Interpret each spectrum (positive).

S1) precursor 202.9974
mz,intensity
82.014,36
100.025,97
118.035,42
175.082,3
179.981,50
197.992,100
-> Reads as magnesium adduct ion (MgC4H7N2O4S+). (p = 0.50). RT = 1.0 min

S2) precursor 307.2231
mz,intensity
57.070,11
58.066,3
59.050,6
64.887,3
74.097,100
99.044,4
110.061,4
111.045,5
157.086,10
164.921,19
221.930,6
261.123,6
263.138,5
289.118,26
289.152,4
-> Fragments with one fitting formula: 157.086 C8H13O3+, 74.097 C4H12N+, 57.070 C4H9+. Candidate ion formulas, none certain: C14H31N2O5+ (score 0.14, explains 48%). RT = 1.0 min

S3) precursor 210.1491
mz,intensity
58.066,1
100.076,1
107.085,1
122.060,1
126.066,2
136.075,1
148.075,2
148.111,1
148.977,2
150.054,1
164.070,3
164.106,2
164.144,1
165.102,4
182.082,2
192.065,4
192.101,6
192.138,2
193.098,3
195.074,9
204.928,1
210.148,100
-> The ion is C12H20NO2+. This scan alone may not settle the call. RT = 1.1 min

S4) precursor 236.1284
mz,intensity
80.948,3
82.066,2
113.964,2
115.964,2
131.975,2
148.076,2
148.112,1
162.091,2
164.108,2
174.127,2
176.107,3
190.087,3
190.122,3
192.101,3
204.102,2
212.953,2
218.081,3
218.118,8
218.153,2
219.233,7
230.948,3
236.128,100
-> Best ion formula, uncertain: C13H18NO3+. RT = 1.1 min

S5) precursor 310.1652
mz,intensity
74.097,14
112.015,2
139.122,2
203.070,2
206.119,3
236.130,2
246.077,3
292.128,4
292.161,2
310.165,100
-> Best ion formula, uncertain: C16H24NO5+. This scan alone may not settle the call. RT = 1.0 min

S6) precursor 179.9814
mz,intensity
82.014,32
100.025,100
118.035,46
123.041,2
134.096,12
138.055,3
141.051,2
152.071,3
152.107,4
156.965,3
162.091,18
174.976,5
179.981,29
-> Precursor loses SO3 to 100.025. RT = 1.0 min

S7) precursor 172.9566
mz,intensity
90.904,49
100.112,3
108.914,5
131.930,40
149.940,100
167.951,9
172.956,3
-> Reads as inorganic or metal-containing ion. (p = 0.80). RT = 1.0 min

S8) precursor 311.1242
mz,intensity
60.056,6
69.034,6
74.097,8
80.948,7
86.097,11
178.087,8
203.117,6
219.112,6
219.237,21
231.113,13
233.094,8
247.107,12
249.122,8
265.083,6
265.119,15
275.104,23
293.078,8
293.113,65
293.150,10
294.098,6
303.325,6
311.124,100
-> Likely formula C14H18N2O6 ([M+H]+, ion C14H19N2O6+). Class: Carboxylic acids and derivatives. (p = 0.88). RT = 1.0 min.
Peak formulas, by exact mass: 311.124 = precursor; 294.098 = C14H16NO6+ (NH3 lost); 293.113 = C14H17N2O5+ (H2O lost); 275.104 = C14H15N2O4+ (2 H2O lost); 265.119 = C13H17N2O4+ (CH2O2 lost); 265.083 = C12H13N2O5+ (C2H6O lost); 231.113 = C13H15N2O2+ (CH4O4 lost); 178.087 = C10H12NO2+; 86.097 = C5H12N+; 74.097 = C4H12N+; 69.034 = C4H5O+

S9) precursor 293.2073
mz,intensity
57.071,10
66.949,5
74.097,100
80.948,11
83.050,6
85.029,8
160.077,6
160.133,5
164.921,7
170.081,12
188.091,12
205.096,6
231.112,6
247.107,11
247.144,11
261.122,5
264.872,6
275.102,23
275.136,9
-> Fragments with one fitting formula: 85.029 C4H5O2+, 74.097 C4H12N+. RT = 1.1 min

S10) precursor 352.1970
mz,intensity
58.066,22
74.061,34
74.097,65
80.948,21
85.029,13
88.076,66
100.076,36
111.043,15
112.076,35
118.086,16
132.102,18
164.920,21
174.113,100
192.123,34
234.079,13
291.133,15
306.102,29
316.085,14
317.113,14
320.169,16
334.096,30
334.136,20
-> Best ion formula, uncertain: C15H30NO8+. (p = 0.51). RT = 1.0 min.
Peak formulas, by exact mass: 192.123 = C8H18NO4+; 174.113 = C8H16NO3+; 132.102 = C6H14NO2+; 118.086 = C5H12NO2+; 112.076 = C6H10NO+; 111.043 = C6H7O2+; 100.076 = C5H10NO+; 88.076 = C4H10NO+; 85.029 = C4H5O2+; 74.097 = C4H12N+; 74.061 = C3H8NO+; 58.066 = C3H8N+

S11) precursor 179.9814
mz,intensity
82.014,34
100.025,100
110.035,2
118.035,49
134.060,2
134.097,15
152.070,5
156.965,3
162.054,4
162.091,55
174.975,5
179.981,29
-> Precursor loses SO3 to 100.025. RT = 0.9 min

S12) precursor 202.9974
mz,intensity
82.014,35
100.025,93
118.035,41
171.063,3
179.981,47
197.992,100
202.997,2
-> Reads as magnesium adduct ion (MgC4H7N2O4S+). (p = 0.50). RT = 1.1 min

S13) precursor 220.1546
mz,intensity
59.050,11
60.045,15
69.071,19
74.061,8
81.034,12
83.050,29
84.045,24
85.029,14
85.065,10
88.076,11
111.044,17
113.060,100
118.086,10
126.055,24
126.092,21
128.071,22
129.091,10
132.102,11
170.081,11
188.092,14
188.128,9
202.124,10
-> Best ion formula, uncertain: C10H22NO4+. This scan alone may not settle the call. (p = 0.77). RT = 1.0 min.
Peak formulas, by exact mass: 188.128 = C9H18NO3+ (CH4O lost); 132.102 = C6H14NO2+ (C4H8O2 lost); 129.091 = C7H13O2+ (C3H9NO2 lost); 126.092 = C7H12NO+ (C3H10O3 lost); 118.086 = C5H12NO2+; 113.060 = C6H9O2+; 111.044 = C6H7O2+; 88.076 = C4H10NO+; 85.065 = C5H9O+; 85.029 = C4H5O2+; 84.045 = C4H6NO+; 83.050 = C5H7O+; 81.034 = C5H5O+; 74.061 = C3H8NO+; 69.071 = C5H9+; 60.045 = C2H6NO+; 59.050 = C3H7O+

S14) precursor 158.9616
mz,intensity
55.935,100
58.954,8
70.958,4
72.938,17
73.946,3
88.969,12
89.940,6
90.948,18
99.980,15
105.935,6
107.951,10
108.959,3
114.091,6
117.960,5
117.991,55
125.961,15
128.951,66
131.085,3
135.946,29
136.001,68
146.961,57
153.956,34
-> Reads as inorganic or metal-containing ion. (p = 0.80). RT = 1.0 min

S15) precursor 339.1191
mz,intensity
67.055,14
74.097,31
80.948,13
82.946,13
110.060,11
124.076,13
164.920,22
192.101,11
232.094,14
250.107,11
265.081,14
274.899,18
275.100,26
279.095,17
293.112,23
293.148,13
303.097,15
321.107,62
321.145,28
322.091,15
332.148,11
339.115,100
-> Best ion formula, uncertain: C15H19N2O7+. This scan alone may not settle the call. RT = 1.0 min

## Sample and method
Source given for the study: environmental samples
MS platform: Q Exactive
Preparation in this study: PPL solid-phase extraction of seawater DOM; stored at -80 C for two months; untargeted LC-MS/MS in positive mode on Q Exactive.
Method: LC-MS/MS positive mode, Q Exactive
Setting: shipboard incubation experiment
Material: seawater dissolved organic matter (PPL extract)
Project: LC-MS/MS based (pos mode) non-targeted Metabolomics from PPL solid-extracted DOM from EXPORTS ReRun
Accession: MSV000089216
